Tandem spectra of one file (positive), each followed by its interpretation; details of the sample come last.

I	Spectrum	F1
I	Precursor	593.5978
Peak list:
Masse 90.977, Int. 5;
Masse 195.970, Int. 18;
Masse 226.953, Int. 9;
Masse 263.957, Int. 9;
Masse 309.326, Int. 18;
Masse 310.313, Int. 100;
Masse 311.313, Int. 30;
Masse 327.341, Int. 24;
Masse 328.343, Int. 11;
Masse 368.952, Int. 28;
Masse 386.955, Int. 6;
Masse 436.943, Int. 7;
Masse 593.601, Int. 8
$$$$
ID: The ion is C38H77N2O2+. A better scan would help confirm this. It comes off at 11.9 min.

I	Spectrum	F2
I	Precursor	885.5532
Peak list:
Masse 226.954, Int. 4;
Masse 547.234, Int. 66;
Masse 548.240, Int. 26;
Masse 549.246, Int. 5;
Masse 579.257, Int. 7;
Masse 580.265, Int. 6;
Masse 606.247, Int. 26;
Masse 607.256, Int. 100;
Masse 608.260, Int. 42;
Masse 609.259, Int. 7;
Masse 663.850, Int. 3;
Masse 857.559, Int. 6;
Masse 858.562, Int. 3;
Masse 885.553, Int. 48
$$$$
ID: Likely formula C55H72N4O6 ([M+H]+, ion C55H73N4O6+). Class: Tetrapyrroles and derivatives. It comes off at 12.9 min.
Chance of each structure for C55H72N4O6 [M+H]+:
  C=CC1=C(C)C2=NC1=CC1=NC(=C(CC)C1=CO)C=c1[nH]c3c(c1C)C(=O)C(C(=O)OC)C=3C1=NC(=C2)C(C)C1CCC(=O)OCC=C(C)CCCC(C)CCCC(C)CCCC(C)C: 30%
  C=CC1=C(C)C2=NC1=CC1=NC(=CC3=NC4=C(C5=NC(=C2)C(C)C5CCC(=O)OCC=C(C)CCCC(C)CCCC(C)CCCC(C)C)C(O)(C(=O)OC)C(=O)C4=C3C)C(CC)=C1C: 7%
  C=CC1=C2C=C3N=C(C=c4[nH]c5c(c4C)C(=O)C(C(=O)OC)C=5C4=NC(=CC(=N2)C1=CO)C(C)C4CCC(=O)OCC=C(C)CCCC(C)CCCC(C)CCCC(C)C)C(CC)=C3C: 4%
  something else: 59%

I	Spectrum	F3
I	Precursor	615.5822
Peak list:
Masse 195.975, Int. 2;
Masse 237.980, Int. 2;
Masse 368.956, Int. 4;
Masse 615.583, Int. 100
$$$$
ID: Likely inorganic or metal-containing ion. A better scan would help confirm this. It comes off at 11.9 min.

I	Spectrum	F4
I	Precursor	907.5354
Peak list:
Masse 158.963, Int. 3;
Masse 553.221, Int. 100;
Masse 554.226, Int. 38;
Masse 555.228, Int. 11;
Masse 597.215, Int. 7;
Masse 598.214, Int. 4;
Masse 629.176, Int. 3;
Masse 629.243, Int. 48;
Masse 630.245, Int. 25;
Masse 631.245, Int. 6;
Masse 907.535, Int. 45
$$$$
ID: Tentative composition C55H72N4NaO6+. It comes off at 12.9 min.
Chance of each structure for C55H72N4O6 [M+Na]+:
  Pheophytin-b, C=Cc1c(C)c2cc3nc(c4c5[nH]c(cc6nc(cc1[nH]2)C(C=O)=C6CC)c(C)c5C(=O)C4C(=O)OC)C(CCC(=O)OCC=C(C)CCCC(C)CCCC(C)CCCC(C)C)C3C: 13%
  something else: 87%

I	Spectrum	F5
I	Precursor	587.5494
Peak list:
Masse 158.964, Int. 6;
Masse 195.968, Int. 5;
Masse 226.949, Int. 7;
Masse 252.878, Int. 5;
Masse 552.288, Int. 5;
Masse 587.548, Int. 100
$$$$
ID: Likely inorganic or metal-containing ion. It comes off at 13.1 min.

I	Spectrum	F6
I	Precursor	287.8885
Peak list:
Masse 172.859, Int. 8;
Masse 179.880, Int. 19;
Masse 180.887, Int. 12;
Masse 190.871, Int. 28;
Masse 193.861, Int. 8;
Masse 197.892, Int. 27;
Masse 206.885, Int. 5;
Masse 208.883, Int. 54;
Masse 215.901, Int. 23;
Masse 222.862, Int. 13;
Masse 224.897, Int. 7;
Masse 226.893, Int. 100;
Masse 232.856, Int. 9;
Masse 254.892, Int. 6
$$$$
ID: Likely inorganic or metal-containing ion. It comes off at 13.3 min.

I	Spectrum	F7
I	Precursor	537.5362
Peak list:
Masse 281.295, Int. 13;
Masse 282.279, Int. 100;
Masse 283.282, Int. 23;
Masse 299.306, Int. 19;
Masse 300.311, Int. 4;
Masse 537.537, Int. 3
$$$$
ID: Tentatively N-[2-(hexadecanoylamino)ethyl]hexadecanamide, CCCCCCCCCCCCCCCC(=O)NCCNC(=O)CCCCCCCCCCCCCCC or a related isomer (C34H68N2O2, [M+H]+). Class: Fatty Acyls. It comes off at 12.0 min.
Chance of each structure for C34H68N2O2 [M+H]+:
  N-[2-(hexadecanoylamino)ethyl]hexadecanamide, CCCCCCCCCCCCCCCC(=O)NCCNC(=O)CCCCCCCCCCCCCCC: 68%
  something else: 32%

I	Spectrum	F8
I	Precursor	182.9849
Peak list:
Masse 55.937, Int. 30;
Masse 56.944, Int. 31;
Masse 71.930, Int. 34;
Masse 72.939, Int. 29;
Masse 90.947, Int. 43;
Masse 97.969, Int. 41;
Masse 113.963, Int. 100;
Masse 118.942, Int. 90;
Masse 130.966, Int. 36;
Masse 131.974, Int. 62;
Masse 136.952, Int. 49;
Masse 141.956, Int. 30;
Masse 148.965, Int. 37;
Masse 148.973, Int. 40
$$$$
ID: Likely inorganic or metal-containing ion. It comes off at 13.4 min.

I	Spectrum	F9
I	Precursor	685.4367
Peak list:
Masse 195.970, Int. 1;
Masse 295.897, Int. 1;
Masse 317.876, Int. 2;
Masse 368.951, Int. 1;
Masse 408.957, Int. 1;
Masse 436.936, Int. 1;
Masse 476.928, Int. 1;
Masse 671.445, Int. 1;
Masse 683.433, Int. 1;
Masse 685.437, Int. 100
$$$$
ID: The ion is C42H63NaO4P+. This ion alone may not settle the call. It comes off at 11.8 min.

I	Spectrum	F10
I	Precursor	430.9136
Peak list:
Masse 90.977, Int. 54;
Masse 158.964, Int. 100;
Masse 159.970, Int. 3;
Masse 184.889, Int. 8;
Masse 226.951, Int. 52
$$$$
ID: Probably not a sample metabolite as such: salt cluster ion, C6H6O12Na7+. It comes off at 13.2 min.

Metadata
Source given for the study: food metagenome
Instrument: maXis
Preparation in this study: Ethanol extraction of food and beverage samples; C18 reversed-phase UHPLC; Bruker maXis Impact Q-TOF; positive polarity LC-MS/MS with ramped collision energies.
Extract: ethanol
Method: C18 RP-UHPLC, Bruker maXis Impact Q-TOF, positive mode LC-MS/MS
Material: food and beverage
Dataset: Global Foodomics dataset 3500
MassIVE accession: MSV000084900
